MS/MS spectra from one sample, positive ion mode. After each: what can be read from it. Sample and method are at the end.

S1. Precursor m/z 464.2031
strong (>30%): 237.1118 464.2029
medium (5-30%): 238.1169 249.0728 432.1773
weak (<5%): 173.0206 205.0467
Formula candidates: C25H31NNaO6+ (97% of fragment height). It comes off at 269 s.

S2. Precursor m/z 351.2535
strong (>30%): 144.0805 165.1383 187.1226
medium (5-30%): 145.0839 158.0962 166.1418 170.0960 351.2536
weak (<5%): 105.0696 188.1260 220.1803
Low-mass fragments fit 170.0960 C12H12N+, 165.1383 C10H17N2+, 158.0962 C11H12N+, 144.0805 C10H10N+. Formula candidates: C22H31N4+ (72% of fragment height). It comes off at 270 s.

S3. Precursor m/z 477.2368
strong (>30%): 214.1223 [C14H16NO+] 228.1015 [C14H14NO2+] 231.1123 [C13H15N2O2+] 240.1379 [C16H18NO+] 246.1120 [C14H16NO3+] 258.1484 [C16H20NO2+]
medium (5-30%): 105.0697 [C8H9+] 124.0755 [C7H10NO+] 134.0598 [C8H8NO+] 200.1067 [C13H14NO+] 202.0860 [C12H12NO2+] 208.1329 [C12H18NO2+] 229.1048 236.1642 [C14H22NO2+] 247.1154 259.1518
weak (<5%): 234.1485 [C14H20NO2+]
Tentative composition C28H33N2O5+. Estimated probability 0.57. It comes off at 272 s.

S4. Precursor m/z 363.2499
strong (>30%): 363.2497 [C20H36NaO4+ precursor]
medium (5-30%): 163.0723 [C8H12NaO2+] 177.0880 [C9H14NaO2+ loss of C11H22O2] 207.0984 [C10H16NaO3+ loss of C10H20O] 277.1768 [C15H26NaO3+ loss of C5H10O]
weak (<5%): 105.0697 [C8H9+] 123.0437 [C7H7O2+] 130.0649 191.1042 [C10H16NaO2+ loss of C10H20O2] 209.1145 [C10H18NaO3+ loss of C10H18O] 210.1491 214.1225 225.1091 [C10H18NaO4+ loss of C10H18] 239.1250 [C11H20NaO4+ loss of C9H16] 269.1351 278.1805 345.2416
Tentative composition C20H36NaO4+. Estimated probability 0.81. It comes off at 273 s.

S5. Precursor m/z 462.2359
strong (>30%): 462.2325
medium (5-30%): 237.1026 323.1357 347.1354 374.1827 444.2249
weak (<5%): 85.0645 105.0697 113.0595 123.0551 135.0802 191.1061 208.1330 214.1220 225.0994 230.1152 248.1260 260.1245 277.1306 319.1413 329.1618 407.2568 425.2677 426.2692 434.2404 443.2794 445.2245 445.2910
Neutral losses: H2O to 444.2249, CO to 434.2404. Low-mass fragments fit 135.0802 C9H11O+, 123.0551 C6H7N2O+, 113.0595 C6H9O2+, 105.0697 C8H9+, 85.0645 C5H9O+. It comes off at 274 s.

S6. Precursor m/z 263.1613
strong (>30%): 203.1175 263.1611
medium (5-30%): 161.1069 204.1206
Unassigned. It comes off at 277 s.

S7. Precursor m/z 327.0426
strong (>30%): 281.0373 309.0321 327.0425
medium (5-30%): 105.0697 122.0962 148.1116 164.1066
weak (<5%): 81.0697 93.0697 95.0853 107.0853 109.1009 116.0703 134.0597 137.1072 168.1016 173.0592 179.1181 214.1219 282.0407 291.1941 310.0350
Neutral losses: H2O to 309.0321, CH2O2 to 281.0373. Low-mass fragments fit 122.0962 C8H12N+, 109.1009 C8H13+, 107.0853 C8H11+, 105.0697 C8H9+, 95.0853 C7H11+, 81.0697 C6H9+. It comes off at 277 s.

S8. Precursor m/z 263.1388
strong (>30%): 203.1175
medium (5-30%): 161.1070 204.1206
Neutral losses: C2H4O2 to 203.1175. Low-mass fragments fit 161.1070 C10H13N2+. Formula candidates: C14H19N2O3+ (83% of fragment height). It comes off at 278 s.

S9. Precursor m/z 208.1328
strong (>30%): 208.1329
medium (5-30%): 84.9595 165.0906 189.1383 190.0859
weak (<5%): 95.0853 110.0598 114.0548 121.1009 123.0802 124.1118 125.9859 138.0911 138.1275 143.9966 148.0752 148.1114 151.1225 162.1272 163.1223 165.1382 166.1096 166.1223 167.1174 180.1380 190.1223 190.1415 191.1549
Composition C12H18NO2+; not identified further. Another ion of the same compound would help confirm this. It comes off at 279 s.

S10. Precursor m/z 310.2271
strong (>30%): 148.1117 [C10H14N+ loss of C10H14N2] 163.1226 [C10H15N2+ loss of C10H13N]
medium (5-30%): 105.0697 [C8H9+] 164.1262 310.2277 [C20H28N3+ precursor]
weak (<5%): 149.1152
Tentative composition C20H28N3+. Estimated probability 0.81. It comes off at 279 s.

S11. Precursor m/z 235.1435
strong (>30%): 235.1441 [C13H19N2O2+ precursor]
medium (5-30%): 175.0748 [C11H11O2+ loss of C2H8N2] 175.1228 [C11H15N2+ loss of C2H4O2] 189.0905 [C12H13O2+ loss of CH6N2] 189.1389 [C12H17N2+ loss of CH2O2] 191.0699 217.0854 217.1334 [C13H17N2O+ loss of H2O]
weak (<5%): 81.0697 [C6H9+ loss of C7H10N2O2] 91.0540 [C7H7+ loss of C6H12N2O2] 93.0697 [C7H9+ loss of C6H10N2O2] 95.0854 [C7H11+ loss of C6H8N2O2] 105.0697 [C8H9+ loss of C5H10N2O2] 107.0855 [C8H11+ loss of C5H8N2O2] 114.0547 [C5H8NO2+ loss of C8H11N] 116.1068 [C6H14NO+ loss of C7H5NO] 119.0854 [C9H11+ loss of C4H8N2O2] 121.1009 [C9H13+ loss of C4H6N2O2] 133.1009 [C10H13+ loss of C3H6N2O2] 147.1166 [C11H15+ loss of C2H4N2O2] 148.0751 [C9H10NO+ loss of C4H9NO] 161.0956 [C11H13O+ loss of C2H6N2O] 161.1320 [C12H17+ loss of CH2N2O2] 174.0671 175.1477 185.0593 195.1490 218.0883
Tentative composition C13H19N2O2+. Estimated probability 0.82. It comes off at 280 s.

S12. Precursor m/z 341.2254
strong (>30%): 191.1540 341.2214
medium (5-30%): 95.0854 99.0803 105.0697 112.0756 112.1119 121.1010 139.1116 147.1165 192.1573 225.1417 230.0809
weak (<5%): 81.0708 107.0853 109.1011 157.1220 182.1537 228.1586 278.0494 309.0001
Low-mass fragments fit 147.1165 C11H15+, 139.1116 C9H15O+, 121.1010 C9H13+, 112.1119 C7H14N+, 112.0756 C6H10NO+, 105.0697 C8H9+, 99.0803 C6H11O+, 95.0854 C7H11+. Formula candidates: C18H33N2O2S+ (77% of fragment height). It comes off at 283 s.

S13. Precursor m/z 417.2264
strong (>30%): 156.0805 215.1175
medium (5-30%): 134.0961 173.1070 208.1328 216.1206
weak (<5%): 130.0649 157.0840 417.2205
Low-mass fragments fit 173.1070 C11H13N2+, 156.0805 C11H10N+, 134.0961 C9H12N+. Formula candidates: C17H33N6O4S+ (100% of fragment height). It comes off at 286 s.

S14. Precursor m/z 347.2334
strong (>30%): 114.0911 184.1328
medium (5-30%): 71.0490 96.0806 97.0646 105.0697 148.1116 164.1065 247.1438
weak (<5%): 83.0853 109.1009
Low-mass fragments fit 164.1065 C10H14NO+, 148.1116 C10H14N+, 114.0911 C6H12NO+, 105.0697 C8H9+, 97.0646 C6H9O+, 96.0806 C6H10N+, 71.0490 C4H7O+. It comes off at 286 s.

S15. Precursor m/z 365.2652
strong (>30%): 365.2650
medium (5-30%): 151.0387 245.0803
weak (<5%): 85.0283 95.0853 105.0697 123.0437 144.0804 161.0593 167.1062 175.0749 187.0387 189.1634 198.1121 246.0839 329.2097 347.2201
Low-mass fragments fit 144.0804 C10H10N+, 123.0437 C7H7O2+, 85.0283 C4H5O2+. It comes off at 287 s.

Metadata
Species: Alternaria
Instrument: Q Exactive
Extract: ethyl acetate
Time: 3 weeks
Material: fungal culture extract
Method: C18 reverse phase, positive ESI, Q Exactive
Study: Chemical and Genetic Fungal Diversity
